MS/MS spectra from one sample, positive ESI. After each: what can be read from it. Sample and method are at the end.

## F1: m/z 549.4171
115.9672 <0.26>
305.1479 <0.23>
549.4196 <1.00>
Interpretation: Best ion formula, uncertain: C31H58NaO6+. A better scan would help confirm this. Elutes at 11.3 min.

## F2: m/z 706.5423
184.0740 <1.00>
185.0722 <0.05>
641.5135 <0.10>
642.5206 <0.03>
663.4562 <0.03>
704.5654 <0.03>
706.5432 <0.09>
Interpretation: Probably PC 30:0, C38H76NO8P, as [M+H]+. Elutes at 12.0 min.
Annotated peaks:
  641.5135: C34H74O8P+
  706.5432: C38H77NO8P+ (precursor)

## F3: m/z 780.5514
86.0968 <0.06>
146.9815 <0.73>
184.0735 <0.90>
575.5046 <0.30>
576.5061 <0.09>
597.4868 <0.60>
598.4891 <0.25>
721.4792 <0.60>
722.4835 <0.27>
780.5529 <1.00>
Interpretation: Best ion formula, uncertain: C42H80NNaO8P+. Likely class: Glycerophospholipids. Elutes at 13.1 min.
Annotated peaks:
  86.0968: C5H12N+
  146.9815: C2H5NaO4P+
  721.4792: C39H71NaO8P+
  780.5529: C42H80NNaO8P+ (precursor)

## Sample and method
Source given for the study: food metagenome
Acquired on: maXis
Preparation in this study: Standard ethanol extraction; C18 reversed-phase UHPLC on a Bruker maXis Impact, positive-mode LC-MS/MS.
Study design: Untargeted metabolomics of diverse complex food samples, including condiments, sauces, spices and sweeteners, extracted with ethanol. The study is a survey of food chemistry with no designed group comparison.
Method: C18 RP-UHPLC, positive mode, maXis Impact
Extract: ethanol
Study: GFOP - Food - Plate10 complex condiments
